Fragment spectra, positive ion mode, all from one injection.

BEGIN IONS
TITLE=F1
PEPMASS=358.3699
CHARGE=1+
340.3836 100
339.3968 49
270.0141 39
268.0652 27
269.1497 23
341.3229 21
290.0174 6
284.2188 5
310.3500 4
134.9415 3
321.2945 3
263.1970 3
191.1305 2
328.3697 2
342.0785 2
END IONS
Tentative composition C22H48NO2+. Some main peaks are unassigned, so the spectrum may be mixed. RT 1429 s.

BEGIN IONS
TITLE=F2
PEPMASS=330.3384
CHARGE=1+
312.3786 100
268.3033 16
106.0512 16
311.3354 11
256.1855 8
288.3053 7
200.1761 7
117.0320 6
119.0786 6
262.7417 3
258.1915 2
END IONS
The ion is C20H44NO2+. This scan alone may not settle the call. Some main peaks are unassigned, so the spectrum may be mixed. RT 1394 s.

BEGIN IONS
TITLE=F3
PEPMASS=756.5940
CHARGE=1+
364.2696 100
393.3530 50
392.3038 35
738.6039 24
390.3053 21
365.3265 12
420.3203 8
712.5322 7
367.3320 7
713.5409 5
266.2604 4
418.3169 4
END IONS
The ion is C43H83NO7P+. This scan alone may not settle the call. RT 1405 s.

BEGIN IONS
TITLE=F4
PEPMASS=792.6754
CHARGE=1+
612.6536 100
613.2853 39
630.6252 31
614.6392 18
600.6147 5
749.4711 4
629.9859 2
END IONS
The ion is C48H90NO7+. This scan alone may not settle the call. RT 1420 s.

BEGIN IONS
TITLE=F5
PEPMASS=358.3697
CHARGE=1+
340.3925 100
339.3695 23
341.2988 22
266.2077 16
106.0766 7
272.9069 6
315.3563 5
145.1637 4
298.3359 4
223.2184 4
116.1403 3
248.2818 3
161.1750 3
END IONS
Tentative composition C22H48NO2+. Some main peaks are unassigned, so the spectrum may be mixed. RT 1416 s.

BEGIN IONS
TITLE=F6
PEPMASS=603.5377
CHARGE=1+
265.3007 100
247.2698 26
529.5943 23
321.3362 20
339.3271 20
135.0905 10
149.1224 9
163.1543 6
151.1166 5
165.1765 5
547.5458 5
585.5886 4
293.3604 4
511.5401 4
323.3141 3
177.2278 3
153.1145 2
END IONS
Tentative composition C39H71O4+. Some main peaks are unassigned, so the spectrum may be mixed. RT 1412 s.

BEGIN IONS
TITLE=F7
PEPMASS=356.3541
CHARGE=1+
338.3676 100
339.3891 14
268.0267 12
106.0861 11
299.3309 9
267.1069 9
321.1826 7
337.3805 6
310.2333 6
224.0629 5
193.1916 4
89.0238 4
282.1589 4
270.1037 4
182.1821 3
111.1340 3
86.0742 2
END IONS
Tentative composition C22H46NO2+. Some main peaks are unassigned, so the spectrum may be mixed. RT 1410 s.

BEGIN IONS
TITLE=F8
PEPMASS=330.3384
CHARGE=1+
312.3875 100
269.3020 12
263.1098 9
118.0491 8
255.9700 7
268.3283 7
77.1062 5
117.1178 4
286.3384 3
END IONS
Tentative composition C20H44NO2+. Some main peaks are unassigned, so the spectrum may be mixed. RT 1421 s.

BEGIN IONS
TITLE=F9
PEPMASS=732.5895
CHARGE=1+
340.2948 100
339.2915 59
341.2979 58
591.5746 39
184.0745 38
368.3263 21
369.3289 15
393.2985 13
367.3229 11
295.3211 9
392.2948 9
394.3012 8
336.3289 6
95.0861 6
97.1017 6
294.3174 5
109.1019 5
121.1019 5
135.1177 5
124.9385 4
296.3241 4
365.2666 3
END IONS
Small ions: 109.1019 C8H13+, 97.1017 C7H13+, 95.0861 C7H11+. RT 1396 s.

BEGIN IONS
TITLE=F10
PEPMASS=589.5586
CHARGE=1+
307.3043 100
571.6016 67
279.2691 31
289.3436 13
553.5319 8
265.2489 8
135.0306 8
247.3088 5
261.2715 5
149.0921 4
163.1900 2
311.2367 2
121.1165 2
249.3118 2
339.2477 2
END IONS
The ion is C39H73O3+. This scan alone may not settle the call. Some main peaks are unassigned, so the spectrum may be mixed. RT 1392 s.

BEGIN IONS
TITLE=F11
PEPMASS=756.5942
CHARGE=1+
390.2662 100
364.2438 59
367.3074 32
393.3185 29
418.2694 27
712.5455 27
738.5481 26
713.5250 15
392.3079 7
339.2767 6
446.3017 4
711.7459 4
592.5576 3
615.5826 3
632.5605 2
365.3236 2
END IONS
Likely the lipid PE O-38:3 (C43H82NO7P, [M+H]+). RT 1397 s.

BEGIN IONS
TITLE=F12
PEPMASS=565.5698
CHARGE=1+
282.2811 100 C18H36NO+
310.3125 100 C20H40NO+
299.3077 55 C18H39N2O+
327.3391 51 C20H43N2O+
309.3285 28 C20H41N2+
281.2971 27 C18H37N2+
565.5682 6 C36H73N2O2+ (precursor)
END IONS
Likely N-[2-(hexadecanoylamino)ethyl]octadecanamide, CCCCCCCCCCCCCCCCCC(=O)NCCNC(=O)CCCCCCCCCCCCCCC or a close isomer (C36H72N2O2, [M+H]+). Class: Fatty Acyls. Estimated probability 0.73. RT 1385 s.
Ranked candidates for C36H72N2O2 [M+H]+: N-[2-(hexadecanoylamino)ethyl]octadecanamide, CCCCCCCCCCCCCCCCCC(=O)NCCNC(=O)CCCCCCCCCCCCCCC: 0.73; other: 0.27

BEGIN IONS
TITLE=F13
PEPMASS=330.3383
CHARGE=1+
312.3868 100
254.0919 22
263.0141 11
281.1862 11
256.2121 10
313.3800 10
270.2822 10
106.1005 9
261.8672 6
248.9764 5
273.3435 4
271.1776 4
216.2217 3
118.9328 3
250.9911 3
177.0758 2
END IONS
Tentative composition C20H44NO2+. Some main peaks are unassigned, so the spectrum may be mixed. RT 1430 s.

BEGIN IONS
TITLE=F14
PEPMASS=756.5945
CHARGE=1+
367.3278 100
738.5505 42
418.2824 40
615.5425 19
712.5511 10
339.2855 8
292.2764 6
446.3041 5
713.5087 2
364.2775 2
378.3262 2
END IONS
Tentative composition C43H83NO7P+. This scan alone may not settle the call. RT 1389 s.

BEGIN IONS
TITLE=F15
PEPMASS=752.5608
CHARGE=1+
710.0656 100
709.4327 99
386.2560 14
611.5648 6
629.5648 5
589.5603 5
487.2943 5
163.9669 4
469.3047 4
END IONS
Tentative composition C41H80NNaO7P+. This scan alone may not settle the call. Some main peaks are unassigned, so the spectrum may be mixed. RT 1387 s.

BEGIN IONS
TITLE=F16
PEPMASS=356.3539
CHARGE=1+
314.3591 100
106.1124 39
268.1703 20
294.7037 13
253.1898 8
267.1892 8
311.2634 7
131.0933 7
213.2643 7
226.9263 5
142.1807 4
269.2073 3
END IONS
Tentative composition C22H46NO2+. Some main peaks are unassigned, so the spectrum may be mixed. RT 1418 s.

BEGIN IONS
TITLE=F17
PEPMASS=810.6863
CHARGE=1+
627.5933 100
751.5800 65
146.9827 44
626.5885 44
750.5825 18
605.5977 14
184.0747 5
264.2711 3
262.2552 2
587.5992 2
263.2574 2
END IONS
Tentative composition C48H92NO8+. RT 1418 s.

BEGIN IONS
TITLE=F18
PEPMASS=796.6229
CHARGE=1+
737.5501 100 C41H79NaO7P+ loss of C3H9N
146.9827 61 C2H5NaO4P+
591.5748 51 C39H75O3+
613.5568 26 C39H74NaO3+
265.2543 2
END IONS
Tentative composition C44H88NNaO7P+. Estimated probability 0.80. RT 1391 s.

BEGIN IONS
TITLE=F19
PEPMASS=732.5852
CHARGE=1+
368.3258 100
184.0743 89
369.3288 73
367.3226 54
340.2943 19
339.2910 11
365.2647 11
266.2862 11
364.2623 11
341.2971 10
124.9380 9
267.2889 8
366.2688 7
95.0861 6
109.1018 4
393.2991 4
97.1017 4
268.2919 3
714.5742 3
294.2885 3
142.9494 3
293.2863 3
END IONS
Tentative composition C41H81NO7P+. The selected precursor is its M+2 isotope peak. RT 1388 s.

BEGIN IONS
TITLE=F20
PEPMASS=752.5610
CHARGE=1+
164.0095 100 C2H8NNaO4P+
709.5191 98 C39H75NaO7P+ loss of C2H5N
120.9669 58
307.3017 35 C21H39O+
589.5594 32 C39H73O3+
441.2405 28 C21H39NaO6P+
611.5413 27 C39H72NaO3+
145.9988 14 C2H6NNaO3P+
752.5605 14 C41H80NNaO7P+ (precursor)
95.0862 11 C7H11+
121.1020 10 C9H13+
135.1178 9 C10H15+
97.0654 8 C6H9O+
109.1019 7 C8H13+
97.1018 7 C7H13+
445.2719 7 C21H43NaO6P+
265.2545 6 C18H33O+
414.2770 6 C20H42NNaO4P+
279.2703 6 C19H35O+
629.5517 5 C39H74NaO4+
111.1175 5 C8H15+
469.2721 5 C23H43NaO6P+
END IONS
C41H80NNaO7P+; most likely C41H80NO7P as [M+Na]+. No structure assigned. This scan alone may not settle the call. Estimated probability 0.79. RT 1394 s.

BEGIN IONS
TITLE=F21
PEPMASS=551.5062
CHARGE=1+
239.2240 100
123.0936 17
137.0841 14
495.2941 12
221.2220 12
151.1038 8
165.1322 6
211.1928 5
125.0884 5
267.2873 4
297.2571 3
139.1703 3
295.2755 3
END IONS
The ion is C35H67O4+. This scan alone may not settle the call. Some main peaks are unassigned, so the spectrum may be mixed. RT 1402 s.

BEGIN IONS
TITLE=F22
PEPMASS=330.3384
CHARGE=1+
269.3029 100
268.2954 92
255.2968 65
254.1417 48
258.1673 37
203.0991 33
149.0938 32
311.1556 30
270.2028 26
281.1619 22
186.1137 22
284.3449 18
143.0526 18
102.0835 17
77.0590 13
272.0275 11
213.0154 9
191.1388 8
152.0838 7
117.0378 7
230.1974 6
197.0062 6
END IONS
Tentative composition C20H44NO2+. This scan alone may not settle the call. Some main peaks are unassigned, so the spectrum may be mixed. RT 1386 s.

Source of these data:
Source: Homo sapiens
MS platform: LTQ Orbitrap Velos
Study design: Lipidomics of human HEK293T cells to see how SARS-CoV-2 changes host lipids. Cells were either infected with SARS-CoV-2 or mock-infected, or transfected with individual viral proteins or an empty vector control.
Sample: material: cells; time: 48 h; treatment: viral protein NSP11 plasmid; strain: HEK293T
Project: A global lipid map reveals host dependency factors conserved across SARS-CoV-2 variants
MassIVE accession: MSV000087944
